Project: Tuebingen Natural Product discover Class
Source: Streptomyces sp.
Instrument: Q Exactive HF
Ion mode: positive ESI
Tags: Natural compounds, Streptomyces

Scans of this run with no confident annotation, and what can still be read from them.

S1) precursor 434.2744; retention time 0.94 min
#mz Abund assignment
69.034 43.5 C4H5O+
69.070 7.0 C5H9+
97.065 31.0 C6H9O+
113.060 64.9 C6H9O2+
132.102 23.8 C6H14NO2+
145.086 7.2 C7H13O3+
158.117 8.9 C8H16NO2+
176.128 100.0 C8H18NO3+
219.792 23.0
303.333 8.5
Annotation: Likely formula C21H39NO8 ([M+H]+, ion C21H40NO8+).

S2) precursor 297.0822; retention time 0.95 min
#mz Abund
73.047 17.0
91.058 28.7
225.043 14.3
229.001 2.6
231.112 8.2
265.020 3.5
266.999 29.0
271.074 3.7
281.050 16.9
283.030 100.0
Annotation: Probably not a sample metabolite as such: iron adduct ion, FeC10H25O4S+.

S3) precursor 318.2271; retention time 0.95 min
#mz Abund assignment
57.070 11.5 C4H9+
74.097 100.0 C4H12N+
78.027 4.3
157.192 3.9
222.260 12.3
Annotation: Tentative composition C16H32NO5+.
Candidates for C16H31NO5 [M+H]+, with the chance of each: CCN(CC)C(C)CC(C)(C)OC(=O)OC(=O)OC(C)(C)C: 0.17 | something else: 0.83

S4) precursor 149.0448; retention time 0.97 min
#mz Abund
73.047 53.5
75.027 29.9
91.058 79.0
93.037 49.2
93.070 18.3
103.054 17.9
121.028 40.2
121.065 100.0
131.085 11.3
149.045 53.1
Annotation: Formula: undetermined. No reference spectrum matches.

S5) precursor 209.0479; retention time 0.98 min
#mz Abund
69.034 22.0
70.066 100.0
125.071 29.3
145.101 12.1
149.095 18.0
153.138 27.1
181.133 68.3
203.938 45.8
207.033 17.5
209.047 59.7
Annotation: Likely inorganic or metal-containing ion. This scan alone may not settle the call.

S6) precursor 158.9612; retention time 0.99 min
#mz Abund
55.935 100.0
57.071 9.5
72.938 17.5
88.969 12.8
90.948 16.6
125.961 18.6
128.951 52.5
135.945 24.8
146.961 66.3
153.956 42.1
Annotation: Likely inorganic or metal-containing ion.

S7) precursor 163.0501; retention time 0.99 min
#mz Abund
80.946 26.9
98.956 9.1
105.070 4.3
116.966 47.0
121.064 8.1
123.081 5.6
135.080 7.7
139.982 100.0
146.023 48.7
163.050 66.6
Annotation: The ion is C8H7N2O2+. Much of the strong signal is not assigned to this ion.

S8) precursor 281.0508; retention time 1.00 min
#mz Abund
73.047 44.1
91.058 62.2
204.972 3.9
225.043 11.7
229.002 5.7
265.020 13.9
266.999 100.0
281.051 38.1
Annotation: Likely siloxane background ion.

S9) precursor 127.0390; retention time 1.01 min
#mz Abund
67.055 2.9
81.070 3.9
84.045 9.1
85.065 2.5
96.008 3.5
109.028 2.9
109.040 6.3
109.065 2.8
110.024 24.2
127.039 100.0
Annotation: The ion is C6H7O3+.

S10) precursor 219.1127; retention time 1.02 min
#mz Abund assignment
119.086 6.7 C9H11+
120.081 100.0 C8H10N+ (C4H5NO2 lost)
128.058 6.9
146.097 12.2 C10H12N+ (C2H3NO2 lost)
159.092 11.9 C10H11N2+ (C2H4O2 lost)
160.076 28.3 C10H10NO+ (C2H5NO lost)
191.118 6.7 C11H15N2O+ (CO lost)
201.101 6.4 C12H13N2O+ (H2O lost)
203.143 23.5
219.113 15.0 precursor
Annotation: Likely formula C12H14N2O2 ([M+H]+, ion C12H15N2O2+). Likely class: Carboxylic acids and derivatives.
Candidates for C12H14N2O2 [M+H]+, with the chance of each: Cyclo(L-Phe-Ala), CC1NC(=O)C(Cc2ccccc2)NC1=O: 0.31 | something else: 0.69

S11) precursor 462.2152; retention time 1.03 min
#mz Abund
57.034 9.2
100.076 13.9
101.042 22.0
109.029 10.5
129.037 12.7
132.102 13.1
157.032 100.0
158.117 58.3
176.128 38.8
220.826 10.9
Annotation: Low-mass fragments fit 158.117 C8H16NO2+, 132.102 C6H14NO2+, 109.029 C6H5O2+, 100.076 C5H10NO+. Candidate ion formulas, none certain: C21H36NO8S+, score 0.47. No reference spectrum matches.

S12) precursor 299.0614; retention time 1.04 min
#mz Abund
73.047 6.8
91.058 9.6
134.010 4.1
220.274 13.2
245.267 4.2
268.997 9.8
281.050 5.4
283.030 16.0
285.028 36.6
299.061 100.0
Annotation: Likely metal adduct ion.

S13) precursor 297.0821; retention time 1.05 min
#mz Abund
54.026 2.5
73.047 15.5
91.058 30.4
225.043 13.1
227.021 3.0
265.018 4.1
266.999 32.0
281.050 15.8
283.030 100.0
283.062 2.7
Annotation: Probably not a sample metabolite as such: iron adduct ion, FeC10H25O4S+.

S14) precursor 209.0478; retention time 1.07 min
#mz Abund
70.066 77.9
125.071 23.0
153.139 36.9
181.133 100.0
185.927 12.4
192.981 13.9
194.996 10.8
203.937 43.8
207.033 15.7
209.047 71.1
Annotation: Likely inorganic or metal-containing ion. This scan alone may not settle the call.

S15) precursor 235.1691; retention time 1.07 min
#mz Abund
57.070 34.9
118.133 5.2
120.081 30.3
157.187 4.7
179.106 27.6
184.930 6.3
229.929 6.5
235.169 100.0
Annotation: Neutral losses: C4H8 to 179.106. Formula: undetermined. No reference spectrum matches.

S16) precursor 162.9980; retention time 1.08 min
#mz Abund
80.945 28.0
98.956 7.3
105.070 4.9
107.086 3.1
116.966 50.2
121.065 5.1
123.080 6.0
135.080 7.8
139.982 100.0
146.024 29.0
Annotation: Likely inorganic or metal-containing ion.

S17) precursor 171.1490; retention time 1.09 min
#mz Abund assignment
55.055 10.8 C4H7+
72.045 88.9 C3H6NO+ (C6H13N lost)
72.081 2.6
83.086 23.6 C6H11+ (C3H8N2O lost)
86.097 3.1
89.071 100.0 C3H9N2O+ (C6H10 lost)
171.149 90.6 precursor
Annotation: Likely formula C9H18N2O ([M+H]+, ion C9H19N2O+).
Candidates for C9H18N2O [M+H]+, with the chance of each: 3-Cyclohexyl-1,1-dimethylurea, CN(C)C(=O)NC1CCCCC1: 0.28 | something else: 0.72

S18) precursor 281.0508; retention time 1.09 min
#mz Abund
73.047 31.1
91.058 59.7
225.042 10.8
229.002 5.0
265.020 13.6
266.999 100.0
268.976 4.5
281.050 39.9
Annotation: Likely siloxane background ion.

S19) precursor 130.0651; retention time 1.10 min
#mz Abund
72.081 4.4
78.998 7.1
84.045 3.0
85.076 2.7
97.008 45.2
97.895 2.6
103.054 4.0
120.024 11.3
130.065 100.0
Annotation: The ion is C9H8N+.

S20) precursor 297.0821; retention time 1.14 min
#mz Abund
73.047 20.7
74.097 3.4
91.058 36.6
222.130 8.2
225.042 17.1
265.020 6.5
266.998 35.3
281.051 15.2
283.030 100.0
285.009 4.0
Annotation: Probably not a sample metabolite as such: iron adduct ion, FeC10H25O4S+.

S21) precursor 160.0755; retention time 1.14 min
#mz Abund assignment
55.935 4.8
113.964 2.6
117.057 4.6 C8H7N+•
118.065 5.0 C8H8N+ (C2H2O lost)
132.044 3.2 C8H6NO+ (C2H4 lost)
132.081 11.8 C9H10N+ (CO lost)
142.065 8.1 C10H8N+ (H2O lost)
145.052 40.7 C9H7NO+•
147.964 2.4
160.076 100.0 precursor
Annotation: Likely formula C10H9NO ([M+H]+, ion C10H10NO+).

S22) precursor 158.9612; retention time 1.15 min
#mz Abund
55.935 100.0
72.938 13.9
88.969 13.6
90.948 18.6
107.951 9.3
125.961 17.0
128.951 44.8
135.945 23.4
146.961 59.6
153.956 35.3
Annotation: Likely inorganic or metal-containing ion.

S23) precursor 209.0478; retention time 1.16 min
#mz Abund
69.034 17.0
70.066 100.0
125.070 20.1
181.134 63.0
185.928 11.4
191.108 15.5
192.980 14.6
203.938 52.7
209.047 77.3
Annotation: Likely inorganic or metal-containing ion. This scan alone may not settle the call.

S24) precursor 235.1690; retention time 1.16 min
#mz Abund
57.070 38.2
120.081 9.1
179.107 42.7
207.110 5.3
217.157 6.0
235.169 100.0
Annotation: Neutral losses: C4H8 to 179.107. Formula: undetermined. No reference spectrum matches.

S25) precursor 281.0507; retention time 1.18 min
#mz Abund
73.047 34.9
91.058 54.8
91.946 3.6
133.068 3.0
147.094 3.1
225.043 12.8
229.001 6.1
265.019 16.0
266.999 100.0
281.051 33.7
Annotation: Likely siloxane background ion.

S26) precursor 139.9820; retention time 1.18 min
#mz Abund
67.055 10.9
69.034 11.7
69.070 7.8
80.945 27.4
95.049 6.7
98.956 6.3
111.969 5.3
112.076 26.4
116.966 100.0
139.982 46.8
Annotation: Likely inorganic or metal-containing ion. This scan alone may not settle the call.

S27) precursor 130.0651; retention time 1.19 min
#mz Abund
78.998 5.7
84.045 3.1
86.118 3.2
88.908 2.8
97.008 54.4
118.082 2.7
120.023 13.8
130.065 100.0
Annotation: The ion is C9H8N+.

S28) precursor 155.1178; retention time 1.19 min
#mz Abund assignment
67.055 34.0 C5H7+ (C3H8N2O lost)
69.070 61.9 C5H9+ (C3H6N2O lost)
72.938 36.0
87.056 43.9 C3H7N2O+ (C5H8 lost)
95.086 32.6 C7H11+ (CH4N2O lost)
99.056 66.7 C4H7N2O+ (C4H8 lost)
109.101 70.3
113.964 45.7
137.096 38.1
155.118 100.0 precursor
Annotation: The ion is C8H15N2O+. This scan alone may not settle the call.

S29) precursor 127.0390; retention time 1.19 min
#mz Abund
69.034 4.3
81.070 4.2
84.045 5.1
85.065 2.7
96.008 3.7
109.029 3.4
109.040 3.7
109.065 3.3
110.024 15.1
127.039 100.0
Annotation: The ion is C6H7O3+. This scan alone may not settle the call.

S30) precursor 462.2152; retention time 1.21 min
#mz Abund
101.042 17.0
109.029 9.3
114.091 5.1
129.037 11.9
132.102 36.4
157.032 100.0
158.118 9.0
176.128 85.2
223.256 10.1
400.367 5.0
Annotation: Low-mass fragments fit 158.118 C8H16NO2+, 132.102 C6H14NO2+, 114.091 C6H12NO+, 109.029 C6H5O2+. Candidate ion formulas, none certain: C21H36NO8S+, score 0.46. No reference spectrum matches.
